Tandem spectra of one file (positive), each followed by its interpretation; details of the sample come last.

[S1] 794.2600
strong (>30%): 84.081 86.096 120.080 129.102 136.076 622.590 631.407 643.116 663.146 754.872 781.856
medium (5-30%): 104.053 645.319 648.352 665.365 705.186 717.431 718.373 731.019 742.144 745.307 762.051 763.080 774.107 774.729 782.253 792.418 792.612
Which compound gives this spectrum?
Unknown. The spectrum may be mixed. Retention time: 539 s. CE 15.

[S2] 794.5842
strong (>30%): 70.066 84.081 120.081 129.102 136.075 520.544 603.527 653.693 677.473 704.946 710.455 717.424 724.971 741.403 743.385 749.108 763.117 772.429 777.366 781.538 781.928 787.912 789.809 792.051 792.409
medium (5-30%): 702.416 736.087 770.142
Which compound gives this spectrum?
Not annotated. The spectrum may be mixed. Retention time: 577 s. CE 15.

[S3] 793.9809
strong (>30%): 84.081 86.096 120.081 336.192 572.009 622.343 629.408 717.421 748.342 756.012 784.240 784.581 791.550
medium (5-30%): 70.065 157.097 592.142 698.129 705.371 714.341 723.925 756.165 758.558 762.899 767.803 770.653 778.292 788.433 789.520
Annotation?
Unassigned. The spectrum may be mixed. Retention time: 583 s. CE 15.

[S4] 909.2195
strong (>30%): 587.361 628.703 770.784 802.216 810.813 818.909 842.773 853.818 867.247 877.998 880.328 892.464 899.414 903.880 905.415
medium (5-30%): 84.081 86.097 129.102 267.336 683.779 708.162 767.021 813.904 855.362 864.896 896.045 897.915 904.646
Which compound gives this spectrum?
Unknown. The spectrum may be mixed. Retention time: 552 s. CE 15.

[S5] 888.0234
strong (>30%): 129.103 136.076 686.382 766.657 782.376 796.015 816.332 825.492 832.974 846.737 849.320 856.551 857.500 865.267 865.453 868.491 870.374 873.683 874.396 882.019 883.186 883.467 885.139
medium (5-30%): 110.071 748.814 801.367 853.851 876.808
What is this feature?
No annotation. The spectrum may be mixed. Retention time: 560 s. CE 15.

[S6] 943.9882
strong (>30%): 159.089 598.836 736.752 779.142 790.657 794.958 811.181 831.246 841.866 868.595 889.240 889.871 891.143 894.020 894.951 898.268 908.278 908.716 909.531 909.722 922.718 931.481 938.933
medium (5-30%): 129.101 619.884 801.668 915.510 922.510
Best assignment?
Unknown. The spectrum may be mixed. Retention time: 574 s. CE 15.

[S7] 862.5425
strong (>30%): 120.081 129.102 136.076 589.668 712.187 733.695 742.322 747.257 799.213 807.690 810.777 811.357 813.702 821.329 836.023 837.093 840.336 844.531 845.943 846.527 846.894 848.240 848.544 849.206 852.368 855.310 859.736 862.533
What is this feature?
Neutral losses: H2O to 844.531. The spectrum may be mixed. Retention time: 569 s. CE 15.

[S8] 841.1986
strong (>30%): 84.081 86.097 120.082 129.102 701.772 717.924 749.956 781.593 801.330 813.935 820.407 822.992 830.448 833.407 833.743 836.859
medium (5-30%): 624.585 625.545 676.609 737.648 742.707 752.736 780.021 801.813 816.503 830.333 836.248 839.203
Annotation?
Unassigned. The spectrum may be mixed. Retention time: 553 s. CE 15.

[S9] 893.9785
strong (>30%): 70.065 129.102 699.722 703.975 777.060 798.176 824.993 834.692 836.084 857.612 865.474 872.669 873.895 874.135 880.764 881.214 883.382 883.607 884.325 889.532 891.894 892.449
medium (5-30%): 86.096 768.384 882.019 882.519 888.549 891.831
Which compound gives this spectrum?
Unassigned. The spectrum may be mixed. Retention time: 566 s. CE 15.

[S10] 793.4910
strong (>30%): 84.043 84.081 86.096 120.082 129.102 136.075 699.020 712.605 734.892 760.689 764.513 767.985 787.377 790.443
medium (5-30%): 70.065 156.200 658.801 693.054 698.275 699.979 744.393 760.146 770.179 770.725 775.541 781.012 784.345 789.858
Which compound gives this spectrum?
No confident match or formula. The spectrum may be mixed. Retention time: 528 s. CE 15.

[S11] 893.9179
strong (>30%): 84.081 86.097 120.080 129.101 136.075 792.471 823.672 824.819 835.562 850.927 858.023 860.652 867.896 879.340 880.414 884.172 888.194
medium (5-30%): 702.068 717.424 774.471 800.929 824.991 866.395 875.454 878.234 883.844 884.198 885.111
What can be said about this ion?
Unknown. The spectrum may be mixed. Retention time: 538 s. CE 15.

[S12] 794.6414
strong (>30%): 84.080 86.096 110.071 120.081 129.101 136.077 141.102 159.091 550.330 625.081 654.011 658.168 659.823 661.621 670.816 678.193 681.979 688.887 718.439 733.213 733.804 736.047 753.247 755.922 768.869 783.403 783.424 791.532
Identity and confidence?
Unassigned. The spectrum may be mixed. Retention time: 571 s. CE 15.

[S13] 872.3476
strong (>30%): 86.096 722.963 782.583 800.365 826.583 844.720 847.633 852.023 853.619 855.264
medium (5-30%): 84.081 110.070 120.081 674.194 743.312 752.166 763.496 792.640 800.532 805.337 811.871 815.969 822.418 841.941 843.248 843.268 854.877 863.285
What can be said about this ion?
Unassigned. The spectrum may be mixed. Retention time: 554 s. CE 15.

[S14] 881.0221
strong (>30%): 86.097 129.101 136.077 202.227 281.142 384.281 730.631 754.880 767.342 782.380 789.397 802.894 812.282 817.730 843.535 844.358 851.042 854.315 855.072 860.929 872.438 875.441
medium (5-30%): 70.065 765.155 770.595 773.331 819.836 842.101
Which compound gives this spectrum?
No annotation. The spectrum may be mixed. Retention time: 581 s. CE 15.

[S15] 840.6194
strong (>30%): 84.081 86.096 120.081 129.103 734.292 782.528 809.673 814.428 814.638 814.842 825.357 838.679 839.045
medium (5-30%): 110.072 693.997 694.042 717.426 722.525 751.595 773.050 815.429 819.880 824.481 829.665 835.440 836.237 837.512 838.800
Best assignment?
Not annotated. The spectrum may be mixed. Retention time: 561 s. CE 15.

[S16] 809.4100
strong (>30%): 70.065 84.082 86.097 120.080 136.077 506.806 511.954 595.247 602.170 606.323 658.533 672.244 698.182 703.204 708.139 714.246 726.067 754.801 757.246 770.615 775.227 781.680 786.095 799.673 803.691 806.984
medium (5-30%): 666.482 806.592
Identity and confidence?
No confident match or formula. The spectrum may be mixed. Retention time: 579 s. CE 15.

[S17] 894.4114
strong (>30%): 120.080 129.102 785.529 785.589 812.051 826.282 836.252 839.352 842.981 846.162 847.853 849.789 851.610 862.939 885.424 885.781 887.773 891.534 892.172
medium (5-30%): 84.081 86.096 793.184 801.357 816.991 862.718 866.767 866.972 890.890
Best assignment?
No confident match or formula. The spectrum may be mixed. Retention time: 583 s. CE 15.

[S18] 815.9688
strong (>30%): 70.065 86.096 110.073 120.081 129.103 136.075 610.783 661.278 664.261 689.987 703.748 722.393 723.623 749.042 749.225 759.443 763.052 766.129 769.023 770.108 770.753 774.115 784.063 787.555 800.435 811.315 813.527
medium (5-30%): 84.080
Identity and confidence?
No confident match or formula. The spectrum may be mixed. Retention time: 556 s. CE 15.

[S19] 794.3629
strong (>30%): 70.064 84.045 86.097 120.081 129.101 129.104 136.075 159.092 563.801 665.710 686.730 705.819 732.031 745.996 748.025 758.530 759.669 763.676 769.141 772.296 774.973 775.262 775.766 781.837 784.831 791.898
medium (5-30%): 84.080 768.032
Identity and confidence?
No confident match or formula. The spectrum may be mixed. Retention time: 552 s. CE 15.

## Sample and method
Acquired on: Waters SYNAPT G2-S
